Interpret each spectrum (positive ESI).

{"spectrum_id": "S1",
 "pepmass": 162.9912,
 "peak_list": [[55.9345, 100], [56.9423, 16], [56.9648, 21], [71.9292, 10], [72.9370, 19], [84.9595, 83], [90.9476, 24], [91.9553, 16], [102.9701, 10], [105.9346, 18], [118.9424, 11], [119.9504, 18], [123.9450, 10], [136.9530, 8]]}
Reads as inorganic or metal-containing ion. Confidence 0.80. Retention 5.1 min. Energy setting: 60.

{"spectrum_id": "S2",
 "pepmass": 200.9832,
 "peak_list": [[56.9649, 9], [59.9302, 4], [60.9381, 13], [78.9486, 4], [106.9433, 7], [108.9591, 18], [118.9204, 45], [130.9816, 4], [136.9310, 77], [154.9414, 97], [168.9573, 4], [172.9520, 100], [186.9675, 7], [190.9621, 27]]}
Reads as inorganic or metal-containing ion. Confidence 0.80. The spectrum may be mixed. Retention 5.5 min. Energy setting: 60.

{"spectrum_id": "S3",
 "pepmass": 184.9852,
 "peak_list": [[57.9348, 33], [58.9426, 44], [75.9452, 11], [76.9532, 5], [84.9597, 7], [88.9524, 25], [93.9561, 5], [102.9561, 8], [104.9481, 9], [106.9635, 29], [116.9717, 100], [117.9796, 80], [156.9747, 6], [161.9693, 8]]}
Reads as inorganic or metal-containing ion. Confidence 0.65. The spectrum may be mixed. Retention 5.0 min. Energy setting: 60.

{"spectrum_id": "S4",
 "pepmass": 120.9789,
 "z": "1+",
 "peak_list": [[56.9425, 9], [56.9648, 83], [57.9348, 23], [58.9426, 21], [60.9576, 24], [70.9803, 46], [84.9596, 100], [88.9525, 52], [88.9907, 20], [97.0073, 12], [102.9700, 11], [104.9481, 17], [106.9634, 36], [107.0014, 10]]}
Precursor loses CH4O to 88.9525. The spectrum may be mixed. Retention 6.1 min. Energy setting: 60.

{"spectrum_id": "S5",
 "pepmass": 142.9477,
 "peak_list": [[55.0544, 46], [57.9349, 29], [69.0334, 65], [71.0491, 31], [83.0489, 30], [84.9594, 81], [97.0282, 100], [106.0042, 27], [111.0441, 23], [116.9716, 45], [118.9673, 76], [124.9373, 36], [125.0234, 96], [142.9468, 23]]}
Precursor loses H2O to 124.9373. Retention 5.2 min. Energy setting: 60.

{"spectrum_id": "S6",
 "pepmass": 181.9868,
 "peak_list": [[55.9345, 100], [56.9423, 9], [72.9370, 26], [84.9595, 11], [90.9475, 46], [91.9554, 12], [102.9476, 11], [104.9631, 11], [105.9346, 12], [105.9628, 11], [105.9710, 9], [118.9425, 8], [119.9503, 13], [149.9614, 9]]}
Reads as inorganic or metal-containing ion. Confidence 0.80. The spectrum may be mixed. Retention 5.9 min. Energy setting: 60.

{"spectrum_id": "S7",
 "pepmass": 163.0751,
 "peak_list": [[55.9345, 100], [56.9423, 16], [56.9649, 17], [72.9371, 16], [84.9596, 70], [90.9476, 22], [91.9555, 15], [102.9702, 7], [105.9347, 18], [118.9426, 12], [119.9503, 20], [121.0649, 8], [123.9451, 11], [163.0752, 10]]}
Composition C10H11O2+; not identified further. A better scan would help confirm this. Some main peaks are unassigned, so the spectrum may be mixed. The spectrum may be mixed. Retention 5.6 min. Energy setting: 60.

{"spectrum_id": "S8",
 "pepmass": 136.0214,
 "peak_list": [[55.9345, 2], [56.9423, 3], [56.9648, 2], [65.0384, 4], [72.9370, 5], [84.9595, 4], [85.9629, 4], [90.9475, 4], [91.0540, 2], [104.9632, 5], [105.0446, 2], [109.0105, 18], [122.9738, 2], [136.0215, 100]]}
Composition C7H6NS+; not identified further. Retention 6.2 min. Energy setting: 60.

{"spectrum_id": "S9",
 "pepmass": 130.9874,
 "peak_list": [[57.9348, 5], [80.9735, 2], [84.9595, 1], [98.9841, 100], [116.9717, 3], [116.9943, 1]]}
Reads as inorganic or metal-containing ion. Confidence 0.80. The spectrum may be mixed. Retention 5.4 min. Energy setting: 60.

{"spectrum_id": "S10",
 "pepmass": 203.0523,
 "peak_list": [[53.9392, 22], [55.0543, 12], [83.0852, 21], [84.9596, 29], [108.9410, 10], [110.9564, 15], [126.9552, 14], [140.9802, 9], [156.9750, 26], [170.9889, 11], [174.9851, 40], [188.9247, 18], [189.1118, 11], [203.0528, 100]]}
Reads as inorganic or metal-containing ion. A better scan would help confirm this. Confidence 0.78. Retention 5.5 min. Energy setting: 60.

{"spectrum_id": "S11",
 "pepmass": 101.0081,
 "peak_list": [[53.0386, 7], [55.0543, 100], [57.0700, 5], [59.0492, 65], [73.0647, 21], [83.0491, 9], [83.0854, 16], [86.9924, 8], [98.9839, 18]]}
Not annotated. The spectrum may be mixed. Retention 6.1 min. Energy setting: 60.

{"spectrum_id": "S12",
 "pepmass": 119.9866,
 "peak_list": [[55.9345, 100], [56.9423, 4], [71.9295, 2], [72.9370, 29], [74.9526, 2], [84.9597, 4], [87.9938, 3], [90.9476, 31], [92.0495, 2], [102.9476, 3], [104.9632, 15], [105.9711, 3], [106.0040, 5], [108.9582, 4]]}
Reads as inorganic or metal-containing ion. Confidence 0.80. Retention 5.4 min. Energy setting: 60.

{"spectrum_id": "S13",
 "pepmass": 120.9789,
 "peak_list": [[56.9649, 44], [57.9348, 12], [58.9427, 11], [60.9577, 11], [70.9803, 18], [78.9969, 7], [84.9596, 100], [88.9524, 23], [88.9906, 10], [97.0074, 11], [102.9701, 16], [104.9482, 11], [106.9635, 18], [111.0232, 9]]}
Unknown. The spectrum may be mixed. Retention 5.1 min. Energy setting: 60.

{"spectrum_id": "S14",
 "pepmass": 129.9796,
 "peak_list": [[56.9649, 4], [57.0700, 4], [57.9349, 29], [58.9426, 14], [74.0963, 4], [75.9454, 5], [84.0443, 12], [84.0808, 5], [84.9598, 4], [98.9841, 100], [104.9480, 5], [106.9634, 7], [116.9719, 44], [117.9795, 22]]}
Reads as inorganic or metal-containing ion. Confidence 0.80. Retention 5.9 min. Energy setting: 60.

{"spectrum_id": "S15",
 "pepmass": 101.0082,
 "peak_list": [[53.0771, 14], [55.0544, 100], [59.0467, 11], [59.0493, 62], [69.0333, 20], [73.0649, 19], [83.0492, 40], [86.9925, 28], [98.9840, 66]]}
Unknown. Retention 4.9 min. Energy setting: 60.

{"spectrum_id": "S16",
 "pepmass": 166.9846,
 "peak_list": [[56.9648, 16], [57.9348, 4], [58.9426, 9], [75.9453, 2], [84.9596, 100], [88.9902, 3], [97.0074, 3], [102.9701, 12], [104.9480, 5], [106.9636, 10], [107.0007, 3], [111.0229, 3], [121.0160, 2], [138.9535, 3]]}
Reads as inorganic or metal-containing ion. Confidence 0.80. Retention 6.0 min. Energy setting: 60.

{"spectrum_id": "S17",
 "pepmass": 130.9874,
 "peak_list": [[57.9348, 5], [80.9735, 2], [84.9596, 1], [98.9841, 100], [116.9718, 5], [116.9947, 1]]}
Reads as inorganic or metal-containing ion. Confidence 0.80. The spectrum may be mixed. Retention 6.1 min. Energy setting: 60.

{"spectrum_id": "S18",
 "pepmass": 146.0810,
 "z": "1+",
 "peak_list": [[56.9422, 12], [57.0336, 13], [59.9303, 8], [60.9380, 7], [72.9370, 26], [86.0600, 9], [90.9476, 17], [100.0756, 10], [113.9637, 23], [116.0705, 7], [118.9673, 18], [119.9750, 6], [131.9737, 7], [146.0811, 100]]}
Ion formula probably C6H12NO3+. Retention 5.4 min. Energy setting: 60.

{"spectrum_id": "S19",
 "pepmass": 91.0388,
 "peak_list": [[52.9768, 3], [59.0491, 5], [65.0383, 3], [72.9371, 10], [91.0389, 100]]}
C3H7O3+; most likely C3H6O3 as [M+H]+. No structure assigned. Retention 4.7 min. Energy setting: 60.

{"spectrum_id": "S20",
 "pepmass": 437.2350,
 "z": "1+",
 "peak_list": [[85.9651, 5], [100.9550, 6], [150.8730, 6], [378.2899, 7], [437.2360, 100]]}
Composition C18H38NaO10+; not identified further. Another ion of the same compound would help confirm this. Retention 5.1 min. Energy setting: 60.

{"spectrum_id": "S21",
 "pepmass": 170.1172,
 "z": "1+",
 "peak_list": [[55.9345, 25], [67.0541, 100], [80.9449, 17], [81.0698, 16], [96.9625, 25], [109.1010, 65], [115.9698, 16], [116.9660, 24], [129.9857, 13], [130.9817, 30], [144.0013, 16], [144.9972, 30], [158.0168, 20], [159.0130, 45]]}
Ion formula probably C9H16NO2+. Some main peaks are unassigned, so the spectrum may be mixed. Retention 5.1 min. Energy setting: 60.

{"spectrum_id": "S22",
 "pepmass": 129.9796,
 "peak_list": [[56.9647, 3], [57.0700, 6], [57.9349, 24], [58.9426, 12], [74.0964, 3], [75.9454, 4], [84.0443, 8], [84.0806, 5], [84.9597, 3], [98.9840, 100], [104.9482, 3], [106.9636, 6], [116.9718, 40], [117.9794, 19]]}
Reads as inorganic or metal-containing ion. Confidence 0.80. Retention 5.1 min. Energy setting: 60.

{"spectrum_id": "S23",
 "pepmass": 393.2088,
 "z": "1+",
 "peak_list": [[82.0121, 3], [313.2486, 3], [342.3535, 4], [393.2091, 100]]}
Composition C16H34NaO9+; not identified further. Another ion of the same compound would help confirm this. Retention 4.8 min. Energy setting: 60.

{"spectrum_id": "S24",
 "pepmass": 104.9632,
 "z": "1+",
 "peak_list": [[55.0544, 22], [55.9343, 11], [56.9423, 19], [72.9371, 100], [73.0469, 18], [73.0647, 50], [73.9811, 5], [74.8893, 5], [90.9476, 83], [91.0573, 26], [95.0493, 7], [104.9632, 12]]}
Likely iron adduct ion: FeCH5O2+. Confidence 0.97. Retention 4.9 min. Energy setting: 60.

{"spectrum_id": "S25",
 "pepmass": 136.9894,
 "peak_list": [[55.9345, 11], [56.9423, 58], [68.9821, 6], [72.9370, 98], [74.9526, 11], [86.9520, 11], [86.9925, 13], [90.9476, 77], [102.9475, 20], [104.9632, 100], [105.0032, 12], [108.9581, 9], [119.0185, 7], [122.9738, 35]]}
Likely iron adduct ion: FeC2H9O3+. Confidence 0.97. Retention 4.9 min. Energy setting: 60.

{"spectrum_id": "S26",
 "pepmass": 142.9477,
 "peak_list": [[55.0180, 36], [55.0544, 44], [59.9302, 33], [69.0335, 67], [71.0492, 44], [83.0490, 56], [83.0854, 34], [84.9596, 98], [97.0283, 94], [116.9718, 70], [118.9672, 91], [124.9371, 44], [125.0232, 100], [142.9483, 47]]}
Precursor loses H2O to 124.9371. Retention 5.9 min. Energy setting: 60.

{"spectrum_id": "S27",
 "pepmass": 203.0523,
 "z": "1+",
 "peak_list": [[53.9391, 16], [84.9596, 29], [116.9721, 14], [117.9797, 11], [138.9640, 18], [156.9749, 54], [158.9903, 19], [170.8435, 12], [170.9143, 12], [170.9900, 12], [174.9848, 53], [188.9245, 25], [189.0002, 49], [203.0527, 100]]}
Ion formula probably C6H12NaO6+. The call may need more than this one scan. Some main peaks are unassigned, so the spectrum may be mixed. Retention 4.8 min. Energy setting: 60.

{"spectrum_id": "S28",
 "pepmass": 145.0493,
 "peak_list": [[55.0180, 21, "C3H3O+ loss of C3H6O3"], [56.9648, 33], [57.0336, 23, "C3H5O+ loss of C3H4O3"], [69.0333, 48, "C4H5O+ loss of C2H4O3"], [71.0490, 43, "C4H7O+ loss of C2H2O3"], [81.0334, 18, "C5H5O+ loss of CH2O2 + H2O"], [84.9596, 100], [85.0284, 58, "C4H5O2+ loss of C2H4O2"], [97.0284, 22, "C5H5O2+ loss of CH4O2"], [99.0439, 82, "C5H7O2+ loss of CH2O2"], [112.9996, 18], [113.9639, 22], [127.0389, 25, "C6H7O3+ loss of H2O"], [145.0495, 27, "precursor"]]}
Composition C6H9O4+; not identified further. Another ion of the same compound would help confirm this. Confidence 0.98. The spectrum may be mixed. Retention 6.1 min. Energy setting: 60.

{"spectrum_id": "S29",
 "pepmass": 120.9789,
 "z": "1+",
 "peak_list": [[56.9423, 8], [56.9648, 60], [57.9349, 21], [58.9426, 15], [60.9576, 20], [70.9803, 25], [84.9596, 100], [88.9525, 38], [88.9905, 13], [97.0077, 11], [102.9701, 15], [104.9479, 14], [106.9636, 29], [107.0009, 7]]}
Precursor loses CH4O to 88.9525. The spectrum may be mixed. Retention 5.7 min. Energy setting: 60.

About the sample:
MS platform: Thermo Q Exactive Orbitrap
Method: positive mode
Material: cytokinins mix
Run type: standard
Run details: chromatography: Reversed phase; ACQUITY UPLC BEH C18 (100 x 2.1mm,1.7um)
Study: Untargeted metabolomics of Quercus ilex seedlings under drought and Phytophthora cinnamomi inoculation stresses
